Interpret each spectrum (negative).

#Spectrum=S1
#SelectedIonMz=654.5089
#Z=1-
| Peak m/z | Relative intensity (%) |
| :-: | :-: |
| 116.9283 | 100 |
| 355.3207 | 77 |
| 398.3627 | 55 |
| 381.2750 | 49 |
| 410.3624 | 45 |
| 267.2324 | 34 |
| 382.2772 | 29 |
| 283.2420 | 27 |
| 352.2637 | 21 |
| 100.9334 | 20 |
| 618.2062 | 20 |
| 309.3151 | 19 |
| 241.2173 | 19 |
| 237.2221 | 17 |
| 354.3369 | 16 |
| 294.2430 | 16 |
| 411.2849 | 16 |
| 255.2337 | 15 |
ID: No formula scored well. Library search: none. tR 6.8 min. Collision energy 30.

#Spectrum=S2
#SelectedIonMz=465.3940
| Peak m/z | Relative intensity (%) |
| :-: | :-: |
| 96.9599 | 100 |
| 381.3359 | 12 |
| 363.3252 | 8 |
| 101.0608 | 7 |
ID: Ion C29H53O4-, likely [M-H]- of C29H54O4; structure open. The spectrum may be mixed. tR 6.8 min. Collision energy 30.

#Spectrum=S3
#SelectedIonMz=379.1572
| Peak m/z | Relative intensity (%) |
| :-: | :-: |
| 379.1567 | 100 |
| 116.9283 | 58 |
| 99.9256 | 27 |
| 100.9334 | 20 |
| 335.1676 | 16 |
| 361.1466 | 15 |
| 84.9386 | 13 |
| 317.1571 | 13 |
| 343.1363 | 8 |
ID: Likely metal adduct ion. Estimated probability 0.55. tR 6.8 min. Collision energy 30.

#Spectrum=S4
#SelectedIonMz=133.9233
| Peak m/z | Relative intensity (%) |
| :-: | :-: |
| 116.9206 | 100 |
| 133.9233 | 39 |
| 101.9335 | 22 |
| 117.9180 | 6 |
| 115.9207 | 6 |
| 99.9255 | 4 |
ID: Likely inorganic or metal-containing ion. Estimated probability 0.80. tR 6.9 min. Collision energy 30.

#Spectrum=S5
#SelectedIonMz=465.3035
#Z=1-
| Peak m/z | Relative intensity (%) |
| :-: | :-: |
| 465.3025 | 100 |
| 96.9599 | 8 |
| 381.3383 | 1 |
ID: Ion C27H45O4S-, likely [M-H]- of C27H46O4S; structure open. Class: Steroids and steroid derivatives. A better scan would help confirm this. Estimated probability 0.79. tR 6.8 min. Collision energy 30.
Fragment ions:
  96.9599 = HO4S-
  465.3025 = C27H45O4S- (precursor)
Possible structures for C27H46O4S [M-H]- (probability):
  cholesterol sulfate, CC(C)CCCC(C)C1CCC2C3CC=C4CC(OS(=O)(=O)O)CCC4(C)C3CCC12C, p=32%
  CC(C)CCCC(C)C1CCC2C3CC=C4C(OS(=O)(=O)O)CCCC4(C)C3CCC12C, p=11%
  CC(CCC(C)(C)C)C1CCC2C3CC=C4CC(OS(=O)(=O)O)CCC4(C)C3CCC12C, p=8%
  CC(C)CCCC(C)C1CC2C3CC=C4CC(OS(=O)(=O)O)CCC4(C)C3CCC2(C)C1, p=6%
  CC(C)CCCC(C)C1CCC2C3CC=C4CCCC(OS(=O)(=O)O)C4(C)C3CCC12C, p=5%
  none of these, p=38%

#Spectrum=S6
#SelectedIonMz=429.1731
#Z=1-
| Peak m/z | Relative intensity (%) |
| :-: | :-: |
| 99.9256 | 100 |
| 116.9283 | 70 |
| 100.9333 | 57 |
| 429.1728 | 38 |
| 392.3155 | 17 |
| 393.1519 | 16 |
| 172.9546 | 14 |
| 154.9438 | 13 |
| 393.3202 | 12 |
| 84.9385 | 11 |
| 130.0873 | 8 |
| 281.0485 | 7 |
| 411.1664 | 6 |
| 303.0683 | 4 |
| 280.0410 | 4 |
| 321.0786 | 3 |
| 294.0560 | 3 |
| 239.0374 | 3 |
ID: Precursor loses 2 H2O to 393.1519. No formula scored well. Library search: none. tR 6.8 min. Collision energy 30.

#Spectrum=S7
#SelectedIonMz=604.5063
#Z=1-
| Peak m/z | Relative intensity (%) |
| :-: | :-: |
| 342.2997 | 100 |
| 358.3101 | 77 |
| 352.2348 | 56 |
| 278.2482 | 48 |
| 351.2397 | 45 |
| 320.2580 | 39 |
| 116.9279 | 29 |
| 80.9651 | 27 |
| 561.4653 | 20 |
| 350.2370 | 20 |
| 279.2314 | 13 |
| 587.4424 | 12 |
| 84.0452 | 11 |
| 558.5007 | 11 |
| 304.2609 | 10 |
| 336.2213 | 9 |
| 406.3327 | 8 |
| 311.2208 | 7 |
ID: Precursor loses CH2O2 to 558.5007. No formula scored well. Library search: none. tR 6.9 min. Collision energy 30.

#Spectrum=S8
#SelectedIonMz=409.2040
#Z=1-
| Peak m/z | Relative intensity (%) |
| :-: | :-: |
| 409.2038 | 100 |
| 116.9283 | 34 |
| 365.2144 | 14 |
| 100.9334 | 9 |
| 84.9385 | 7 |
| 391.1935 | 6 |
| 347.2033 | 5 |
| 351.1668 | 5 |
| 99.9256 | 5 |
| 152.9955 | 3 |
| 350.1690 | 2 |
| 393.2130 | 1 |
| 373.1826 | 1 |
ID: Precursor loses H2O to 391.1935, CO2 to 365.2144. No formula scored well. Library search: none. tR 7.0 min. Collision energy 30.

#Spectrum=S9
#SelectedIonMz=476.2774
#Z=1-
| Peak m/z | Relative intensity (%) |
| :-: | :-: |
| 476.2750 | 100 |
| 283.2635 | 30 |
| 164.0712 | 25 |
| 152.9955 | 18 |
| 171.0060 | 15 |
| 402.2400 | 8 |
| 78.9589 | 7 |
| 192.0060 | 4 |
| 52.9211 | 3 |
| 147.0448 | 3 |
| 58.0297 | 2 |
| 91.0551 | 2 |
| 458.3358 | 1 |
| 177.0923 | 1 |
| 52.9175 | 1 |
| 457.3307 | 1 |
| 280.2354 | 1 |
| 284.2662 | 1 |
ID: Ion formula C23H43NO7P-; adduct and structure open. A better scan would help confirm this. Estimated probability 0.92. tR 6.9 min. Collision energy 30.
Fragment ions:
  58.0297 = C2H4NO-
  78.9589 = O3P-
  91.0551 = C7H7-
  147.0448 = C9H7O2-
  152.9955 = C3H6O5P-
  164.0712 = C9H10NO2-
  171.0060 = C3H8O6P-
  177.0923 = C11H13O2-
  192.0060 = C5H7NO5P-
  283.2635 = C18H35O2-
  402.2400 = C20H37NO5P- (C3H6O2 lost)
  476.2750 = C23H43NO7P- (precursor)

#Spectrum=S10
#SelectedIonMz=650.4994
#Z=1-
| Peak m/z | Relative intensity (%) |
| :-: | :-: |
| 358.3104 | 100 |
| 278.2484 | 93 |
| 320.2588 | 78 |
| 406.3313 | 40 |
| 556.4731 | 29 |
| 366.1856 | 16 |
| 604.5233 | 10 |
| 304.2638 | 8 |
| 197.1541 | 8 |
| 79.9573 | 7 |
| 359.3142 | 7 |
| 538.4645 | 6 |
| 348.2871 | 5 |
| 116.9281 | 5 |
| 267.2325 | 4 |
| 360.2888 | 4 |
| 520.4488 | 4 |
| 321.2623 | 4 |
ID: Ranked ion formulas (unconfirmed): C38H68NO7- 0.76. If C38H68NO7-: assigned ions: 556.4731 C36H62NO3-, 406.3313 C25H44NO3-, 358.3104 C24H40NO-, 320.2588 C20H34NO2-, 304.2638 C20H34NO-, 278.2484 C18H32NO-, 267.2325 C17H31O2-, 197.1541 C12H21O2-. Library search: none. tR 6.8 min. Collision energy 30.

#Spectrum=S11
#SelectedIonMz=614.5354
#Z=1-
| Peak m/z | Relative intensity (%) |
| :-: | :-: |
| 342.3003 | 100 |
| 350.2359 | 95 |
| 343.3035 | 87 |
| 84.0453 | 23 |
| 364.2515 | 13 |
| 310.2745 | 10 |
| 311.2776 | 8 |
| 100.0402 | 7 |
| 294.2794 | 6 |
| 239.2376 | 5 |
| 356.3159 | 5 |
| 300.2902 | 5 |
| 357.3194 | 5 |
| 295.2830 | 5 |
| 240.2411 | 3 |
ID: Likely the lipid Cer 34:0;O3 (C34H69NO4, [M+CH3COO]-). tR 6.8 min. Collision energy 30.

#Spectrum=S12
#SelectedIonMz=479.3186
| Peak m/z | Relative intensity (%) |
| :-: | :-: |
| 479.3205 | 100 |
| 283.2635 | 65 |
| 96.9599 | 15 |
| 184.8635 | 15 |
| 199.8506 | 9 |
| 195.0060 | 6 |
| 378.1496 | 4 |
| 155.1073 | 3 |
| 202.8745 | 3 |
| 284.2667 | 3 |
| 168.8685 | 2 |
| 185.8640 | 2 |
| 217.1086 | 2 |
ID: Ranked ion formulas (unconfirmed): C28H47O4S- 0.21. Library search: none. The spectrum may be mixed. tR 6.8 min. Collision energy 30.

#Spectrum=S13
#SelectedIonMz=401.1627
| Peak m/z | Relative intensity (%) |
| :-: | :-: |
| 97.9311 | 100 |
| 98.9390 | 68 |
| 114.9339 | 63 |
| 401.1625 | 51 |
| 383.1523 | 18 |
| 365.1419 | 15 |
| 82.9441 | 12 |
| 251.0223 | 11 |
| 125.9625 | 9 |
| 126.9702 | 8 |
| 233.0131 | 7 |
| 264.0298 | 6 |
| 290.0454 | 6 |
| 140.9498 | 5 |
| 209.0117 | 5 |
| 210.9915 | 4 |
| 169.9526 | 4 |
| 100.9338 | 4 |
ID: Precursor loses H2O to 383.1523, 2 H2O to 365.1419. No formula scored well. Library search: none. tR 6.7 min. Collision energy 30.

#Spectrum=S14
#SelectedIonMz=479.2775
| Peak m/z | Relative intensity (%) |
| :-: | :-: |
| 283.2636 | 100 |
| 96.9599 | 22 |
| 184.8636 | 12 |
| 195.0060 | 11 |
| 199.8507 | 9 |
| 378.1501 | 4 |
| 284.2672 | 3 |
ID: A weak lead: PA 20:0, C23H45O8P, [M-H]-. Estimated probability 0.68. The spectrum may be mixed. tR 6.8 min. Collision energy 30.
Fragment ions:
  195.0060 = C5H8O6P-
  283.2636 = C18H35O2-

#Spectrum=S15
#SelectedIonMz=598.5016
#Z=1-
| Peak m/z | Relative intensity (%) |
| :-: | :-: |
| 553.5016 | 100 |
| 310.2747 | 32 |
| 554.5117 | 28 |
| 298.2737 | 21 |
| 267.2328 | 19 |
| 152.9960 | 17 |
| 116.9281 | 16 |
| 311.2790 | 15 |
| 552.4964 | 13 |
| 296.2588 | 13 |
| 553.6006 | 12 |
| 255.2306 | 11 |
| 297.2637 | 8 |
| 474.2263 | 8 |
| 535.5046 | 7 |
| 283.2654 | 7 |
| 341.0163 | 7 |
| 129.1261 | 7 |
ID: Ion formula probably C35H68NO6-. A better scan would help confirm this. Much of the strong signal is not assigned to this ion. tR 7.0 min. Collision energy 30.

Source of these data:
Source: Mus musculus
Instrument: Thermo Orbitrap Exploris 120
Study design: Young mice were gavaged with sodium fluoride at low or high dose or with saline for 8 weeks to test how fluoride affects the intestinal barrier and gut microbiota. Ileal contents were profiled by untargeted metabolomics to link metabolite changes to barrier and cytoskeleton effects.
Run details: strain: C57BL/6J; dose: 12 mg/kg; time: 8 weeks; extract: 80% methanol-water; material: ileal contents; treatment: sodium fluoride (gavage)
Study: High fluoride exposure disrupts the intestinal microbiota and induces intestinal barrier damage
